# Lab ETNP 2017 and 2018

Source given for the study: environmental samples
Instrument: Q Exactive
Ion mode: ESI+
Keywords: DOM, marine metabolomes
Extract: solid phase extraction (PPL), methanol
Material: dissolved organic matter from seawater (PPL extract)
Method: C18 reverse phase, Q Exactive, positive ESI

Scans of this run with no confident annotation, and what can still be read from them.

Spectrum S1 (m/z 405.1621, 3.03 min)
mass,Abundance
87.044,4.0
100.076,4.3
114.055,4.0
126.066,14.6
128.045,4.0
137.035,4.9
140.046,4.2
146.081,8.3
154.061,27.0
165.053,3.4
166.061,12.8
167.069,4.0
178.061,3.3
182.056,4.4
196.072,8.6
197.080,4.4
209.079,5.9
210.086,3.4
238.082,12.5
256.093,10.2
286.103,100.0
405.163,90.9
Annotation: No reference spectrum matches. Ranked ion formulas (unconfirmed): C15H25N4O9+ (score 0.24, explains 97%). Small ions: 154.061 C6H8N3O2+, 146.081 C6H12NO3+, 126.066 C5H8N3O+.

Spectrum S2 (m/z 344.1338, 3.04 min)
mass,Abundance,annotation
88.039,40.0,C3H6NO2+
168.102,22.7,C9H14NO2+
191.093,20.8,C11H13NO2+•
210.149,52.4,C12H20NO2+
217.086,28.2,C13H13O3+
228.159,38.0,C12H22NO3+
245.081,26.4,C14H13O4+ (loss of CH9NO4)
245.117,29.4,
246.114,21.9,
262.109,20.6,
263.091,55.2,C14H15O5+ (loss of CH7NO3)
264.123,36.5,C14H18NO4+ (loss of CH4O4)
280.119,27.3,C14H18NO5+ (loss of CH2O2 + H2O)
281.103,52.6,C14H17O6+ (loss of CH5NO2)
291.086,53.4,C15H15O6+ (loss of 2 H2O + NH3)
291.123,24.8,
303.124,22.7,
308.113,100.0,C15H18NO6+ (loss of 2 H2O)
309.097,81.1,C15H17O7+ (loss of H2O + NH3)
309.133,51.8,
326.118,40.2,
327.108,67.7,C15H19O8+ (loss of NH3)
Annotation: Ion C15H22NO8+, likely [M+H]+ of C15H21NO8; structure open. (p = 0.83)

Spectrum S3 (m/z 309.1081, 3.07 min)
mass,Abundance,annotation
145.101,7.9,C11H13+
154.050,18.1,C7H8NO3+
173.096,8.7,C12H13O+
175.075,8.0,C11H11O2+
189.091,9.4,C12H13O2+
202.086,9.7,C12H12NO2+
228.066,20.9,C13H10NO3+ (loss of CH7NO3)
245.090,10.5,C10H15NO6+•
245.119,8.9,
246.078,9.5,
246.112,10.6,
247.143,8.1,
263.101,10.9,
263.140,13.0,
273.087,24.3,C14H13N2O4+ (loss of 2 H2O)
273.119,9.2,
274.071,17.5,C14H12NO5+ (loss of H2O + NH3)
291.097,100.0,C14H15N2O5+ (loss of H2O)
291.133,49.8,
292.082,74.8,C14H14NO6+ (loss of NH3)
292.117,11.4,
309.104,31.9,
Annotation: Ion formula probably C14H17N2O6+. (p = 0.89)

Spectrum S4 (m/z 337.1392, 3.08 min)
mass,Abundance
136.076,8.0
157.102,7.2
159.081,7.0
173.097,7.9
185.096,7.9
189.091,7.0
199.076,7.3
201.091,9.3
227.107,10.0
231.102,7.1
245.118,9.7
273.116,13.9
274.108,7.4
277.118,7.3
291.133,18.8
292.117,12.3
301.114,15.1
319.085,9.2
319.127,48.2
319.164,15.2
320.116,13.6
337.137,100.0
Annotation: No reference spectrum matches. No formula scored well. Losses from the precursor: CH3NO to 292.117, C2H4O2 to 277.118. Small ions: 136.076 C8H10NO+. Possible markers: 136.076 (tyrosine immonium).

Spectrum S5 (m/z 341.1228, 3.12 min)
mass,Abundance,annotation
161.096,22.5,C11H13O+
163.075,23.7,C10H11O2+
171.081,23.2,C12H11O+
173.096,30.0,C12H13O+
175.075,24.2,C11H11O2+
187.112,27.4,C13H15O+
189.091,41.3,C12H13O2+
203.107,33.7,C13H15O2+
213.091,24.6,C14H13O2+
215.107,23.6,C14H15O2+
217.086,24.0,C13H13O3+
231.102,56.7,C14H15O3+
235.097,25.9,C13H15O4+
259.096,57.4,C15H15O4+ (loss of CH6O4)
277.110,65.7,
295.125,36.9,
305.104,53.4,
306.098,29.0,
323.120,100.0,
324.108,33.0,
324.146,27.0,
341.126,52.8,C16H21O8+ (precursor)
Annotation: Ion C16H21O8+, likely [M+H]+ of C16H20O8; structure open. (p = 0.79)

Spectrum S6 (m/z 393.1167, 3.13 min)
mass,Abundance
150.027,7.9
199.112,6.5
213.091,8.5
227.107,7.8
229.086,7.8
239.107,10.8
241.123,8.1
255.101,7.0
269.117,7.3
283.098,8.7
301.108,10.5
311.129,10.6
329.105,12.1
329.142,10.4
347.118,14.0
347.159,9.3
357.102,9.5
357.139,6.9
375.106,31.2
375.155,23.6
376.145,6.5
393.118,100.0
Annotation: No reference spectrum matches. No formula scored well. Losses from the precursor: H2O to 375.106.

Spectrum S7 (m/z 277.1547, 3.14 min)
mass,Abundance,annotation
87.044,1.8,C4H7O2+
133.101,1.2,C10H13+
145.101,1.5,C11H13+
157.101,2.4,C12H13+
161.096,1.5,C11H13O+
163.149,1.5,C12H19+
171.115,1.7,
172.099,1.3,
173.108,6.9,C11H13N2+
185.096,1.3,C13H13O+ (loss of C2H8N2O2)
191.119,2.2,C11H15N2O+ (loss of C4H6O2)
203.106,1.4,C13H15O2+ (loss of C2H6N2O)
212.947,1.4,
230.957,1.8,
231.105,1.2,
231.113,1.6,C13H15N2O2+ (loss of C2H6O)
231.137,1.3,
232.096,1.3,C13H14NO3+ (loss of C2H7N)
259.108,7.2,
259.144,16.0,C15H19N2O2+ (loss of H2O)
260.092,1.8,
277.155,100.0,C15H21N2O3+ (precursor)
Annotation: Ion formula C15H21N2O3+; adduct and structure open. This scan alone may not settle the call. (p = 0.95)

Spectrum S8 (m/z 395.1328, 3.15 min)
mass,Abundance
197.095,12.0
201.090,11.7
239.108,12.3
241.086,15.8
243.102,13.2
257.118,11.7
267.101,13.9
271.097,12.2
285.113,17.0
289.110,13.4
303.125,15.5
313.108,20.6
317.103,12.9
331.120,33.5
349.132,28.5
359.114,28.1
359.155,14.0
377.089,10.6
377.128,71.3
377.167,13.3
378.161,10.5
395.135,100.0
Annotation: Ion C19H23O9+, likely [M+H]+ of C19H22O9; structure open.

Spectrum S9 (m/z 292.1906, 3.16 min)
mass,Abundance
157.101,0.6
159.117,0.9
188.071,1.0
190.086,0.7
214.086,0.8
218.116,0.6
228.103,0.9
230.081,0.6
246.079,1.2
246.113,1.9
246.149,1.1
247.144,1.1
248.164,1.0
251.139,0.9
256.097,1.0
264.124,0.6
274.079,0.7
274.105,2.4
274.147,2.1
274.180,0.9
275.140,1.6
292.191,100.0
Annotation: Ion formula probably C17H26NO3+. This scan alone may not settle the call.

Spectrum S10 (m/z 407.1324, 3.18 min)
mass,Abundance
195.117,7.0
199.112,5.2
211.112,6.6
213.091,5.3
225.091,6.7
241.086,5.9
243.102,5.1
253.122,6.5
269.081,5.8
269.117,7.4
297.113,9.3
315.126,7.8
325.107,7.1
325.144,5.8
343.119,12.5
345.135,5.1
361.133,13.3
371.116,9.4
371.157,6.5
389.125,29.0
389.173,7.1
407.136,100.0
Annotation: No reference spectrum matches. No formula scored well.

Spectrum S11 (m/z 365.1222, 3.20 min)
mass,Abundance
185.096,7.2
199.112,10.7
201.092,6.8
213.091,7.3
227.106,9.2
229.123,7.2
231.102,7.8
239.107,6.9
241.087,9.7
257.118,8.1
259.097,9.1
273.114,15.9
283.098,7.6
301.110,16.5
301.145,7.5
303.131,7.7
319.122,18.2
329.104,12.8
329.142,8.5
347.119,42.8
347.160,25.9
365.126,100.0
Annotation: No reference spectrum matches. No formula scored well.

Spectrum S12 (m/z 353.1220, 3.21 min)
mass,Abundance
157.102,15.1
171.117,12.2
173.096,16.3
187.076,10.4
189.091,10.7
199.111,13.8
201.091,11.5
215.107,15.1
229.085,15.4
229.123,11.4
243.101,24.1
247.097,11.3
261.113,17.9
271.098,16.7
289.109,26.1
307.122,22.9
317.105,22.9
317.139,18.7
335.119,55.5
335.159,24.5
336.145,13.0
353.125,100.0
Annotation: Reads as calcium adduct ion (CaC15H25N2O3S+). (p = 0.66)

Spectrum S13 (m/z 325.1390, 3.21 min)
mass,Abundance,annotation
147.081,14.7,C10H11O+
161.096,16.8,C11H13O+
173.096,21.6,C12H13O+
187.112,16.0,C13H15O+
191.107,16.7,C12H15O2+
201.091,20.0,C13H13O2+
205.085,16.9,C12H13O3+
215.107,25.7,C14H15O2+
219.099,18.3,
233.081,15.8,C13H13O4+ (loss of C2H8N2O2)
233.115,18.2,
243.101,22.1,
250.108,57.1,C13H16NO4+ (loss of C2H5NO2)
261.115,29.8,
262.107,25.6,C14H16NO4+ (loss of CH5NO2)
279.134,31.6,C14H19N2O4+ (loss of CH2O2)
280.118,15.0,C14H18NO5+ (loss of CH3NO)
289.112,30.8,
290.103,18.8,C15H16NO5+ (loss of H2O + NH3)
307.126,100.0,
308.112,25.6,C15H18NO6+ (loss of NH3)
325.138,99.7,C15H21N2O6+ (precursor)
Annotation: Ion formula C15H21N2O6+; adduct and structure open. (p = 0.97)

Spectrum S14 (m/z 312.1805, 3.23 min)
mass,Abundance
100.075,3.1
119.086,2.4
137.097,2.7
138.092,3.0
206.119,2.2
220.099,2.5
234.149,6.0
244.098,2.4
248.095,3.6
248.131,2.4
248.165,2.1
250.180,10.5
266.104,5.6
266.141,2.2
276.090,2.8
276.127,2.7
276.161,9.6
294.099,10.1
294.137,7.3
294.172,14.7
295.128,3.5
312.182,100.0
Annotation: Ion formula C16H26NO5+; adduct and structure open. Another ion of the same compound would help confirm this.

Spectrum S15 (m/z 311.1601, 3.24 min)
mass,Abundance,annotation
124.076,6.3,C7H10NO+
136.076,4.7,C8H10NO+
159.080,4.4,C11H11O+
173.097,4.8,C12H13O+
175.112,5.1,C12H15O+
177.090,4.9,C11H13O2+
201.091,7.3,C13H13O2+
205.085,5.1,
206.118,5.0,C12H16NO2+
219.099,4.9,
247.094,6.2,
248.129,4.9,C14H18NO3+ (loss of CH5NO2)
265.111,6.5,
266.139,4.5,C14H20NO4+ (loss of CH3NO)
275.097,4.4,
275.138,7.4,
276.123,4.6,C15H18NO4+ (loss of H2O + NH3)
293.111,10.6,
293.149,11.9,
294.098,4.5,
294.135,6.2,
311.161,100.0,C15H23N2O5+ (precursor)
Annotation: Ion formula probably C15H23N2O5+. (p = 0.80)
